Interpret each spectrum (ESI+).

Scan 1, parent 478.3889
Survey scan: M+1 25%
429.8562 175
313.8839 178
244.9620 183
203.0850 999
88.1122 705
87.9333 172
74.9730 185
Ion formula probably C29H52NO4+. It comes off at 3.7 min. Energy setting: 21.

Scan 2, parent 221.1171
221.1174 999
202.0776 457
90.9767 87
Ion formula probably C13H17O3+. May be an in-source fragment. It comes off at 3.7 min. Energy setting: 21.

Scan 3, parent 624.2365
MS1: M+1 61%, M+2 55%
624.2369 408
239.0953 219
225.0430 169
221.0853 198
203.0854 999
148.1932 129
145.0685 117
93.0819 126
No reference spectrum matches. Candidate ion formulas, none certain: C30H37F3N3O6S+, score 0.18. It comes off at 3.7 min. Energy setting: 21.

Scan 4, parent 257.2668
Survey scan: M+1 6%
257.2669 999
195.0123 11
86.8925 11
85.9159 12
Ion formula probably C16H34NO+. What was isolated is the M+1 isotope of that ion. It comes off at 3.7 min. Energy setting: 21.

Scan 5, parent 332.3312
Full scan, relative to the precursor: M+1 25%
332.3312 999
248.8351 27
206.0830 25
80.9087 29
Ion formula probably C23H42N+. It comes off at 3.7 min. Energy setting: 21.

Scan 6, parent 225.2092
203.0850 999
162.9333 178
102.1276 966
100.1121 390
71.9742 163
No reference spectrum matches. No confident formula. The spectrum may be mixed. It comes off at 3.7 min. Energy setting: 21.

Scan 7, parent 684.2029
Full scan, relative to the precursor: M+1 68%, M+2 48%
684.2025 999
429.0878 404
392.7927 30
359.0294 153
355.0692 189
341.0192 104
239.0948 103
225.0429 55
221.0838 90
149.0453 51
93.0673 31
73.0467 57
Likely siloxane background ion. It comes off at 3.7 min. Energy setting: 21.

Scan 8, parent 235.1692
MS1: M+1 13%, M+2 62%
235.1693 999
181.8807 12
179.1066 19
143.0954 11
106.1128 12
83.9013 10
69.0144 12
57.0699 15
Assigned ions: 179.1066 C11H15O2+, 57.0699 C4H9+. Ion formula probably C15H23O2+. It comes off at 3.7 min. Energy setting: 21.

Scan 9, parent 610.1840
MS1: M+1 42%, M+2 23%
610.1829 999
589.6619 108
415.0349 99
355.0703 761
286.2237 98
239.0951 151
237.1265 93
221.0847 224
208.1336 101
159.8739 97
Likely siloxane background ion. This scan alone may not settle the call. It comes off at 3.7 min. Energy setting: 21.

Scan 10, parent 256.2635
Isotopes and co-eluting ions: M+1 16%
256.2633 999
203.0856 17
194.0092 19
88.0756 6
Ion formula C16H34NO+; adduct and structure open. This scan alone may not settle the call. It comes off at 3.7 min. Energy setting: 21.

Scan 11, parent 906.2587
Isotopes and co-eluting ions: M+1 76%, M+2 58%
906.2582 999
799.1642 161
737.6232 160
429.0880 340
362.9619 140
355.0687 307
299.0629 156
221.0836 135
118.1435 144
Likely siloxane background ion. This scan alone may not settle the call. It comes off at 3.7 min. Energy setting: 21.

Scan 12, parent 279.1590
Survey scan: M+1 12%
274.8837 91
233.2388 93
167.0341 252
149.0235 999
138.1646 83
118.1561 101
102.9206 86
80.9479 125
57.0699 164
Fragment formulas: 167.0341 C8H7O4+, 149.0235 C8H5O3+, 57.0699 C4H9+. Tentatively MEHP, CCCCC(CC)COC(=O)c1ccccc1C(=O)O (C16H22O4, [M+H]+). Likely class: Benzene and substituted derivatives. It comes off at 3.7 min. Energy setting: 21.
Ranked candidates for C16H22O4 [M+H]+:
  MEHP, CCCCC(CC)COC(=O)c1ccccc1C(=O)O, p=0.64
  Octyl hydrogen phthalate, CCCCCCCCOC(=O)c1ccccc1C(=O)O, p=0.04
  other, p=0.32

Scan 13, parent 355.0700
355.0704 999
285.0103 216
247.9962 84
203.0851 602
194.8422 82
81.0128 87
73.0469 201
Likely siloxane background ion. It comes off at 3.7 min. Energy setting: 21.

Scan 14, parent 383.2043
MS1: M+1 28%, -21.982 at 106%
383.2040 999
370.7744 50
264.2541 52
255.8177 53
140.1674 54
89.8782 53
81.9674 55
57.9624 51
Ion formula probably C18H32NaO7+. This ion alone may not settle the call. It comes off at 3.7 min. Energy setting: 21.

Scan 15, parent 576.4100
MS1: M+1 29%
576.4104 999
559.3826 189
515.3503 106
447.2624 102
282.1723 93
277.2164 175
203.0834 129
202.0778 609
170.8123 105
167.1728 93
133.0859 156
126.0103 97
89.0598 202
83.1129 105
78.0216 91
Tentatively Anapoe-X-114, CC(C)(C)CC(C)(C)c1ccc(OCCOCCOCCOCCOCCOCCOCCOCCO)cc1 (C30H54O9, [M+NH4]+). This scan alone may not settle the call. It comes off at 3.7 min. Energy setting: 21.
Ranked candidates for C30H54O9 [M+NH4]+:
  Anapoe-X-114, CC(C)(C)CC(C)(C)c1ccc(OCCOCCOCCOCCOCCOCCOCCOCCO)cc1, p=0.69
  CCCCCCCCc1ccc(OCCOCCOCCOCCOCCOCCOCCOCCO)cc1, p=0.05
  other, p=0.26

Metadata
Source: Homo sapiens; human cytomegalovirus
Instrument: Thermo Orbitrap Exploris 240
Run details: material: cultured primary fibroblast cells; dose: 100 ug/mL; time: 72 hours post infection; method: positive mode, reversed phase C18; strain: primary human foreskin fibroblasts (HFF); treatment: HCMV infection with phosphonoacetic acid
Study: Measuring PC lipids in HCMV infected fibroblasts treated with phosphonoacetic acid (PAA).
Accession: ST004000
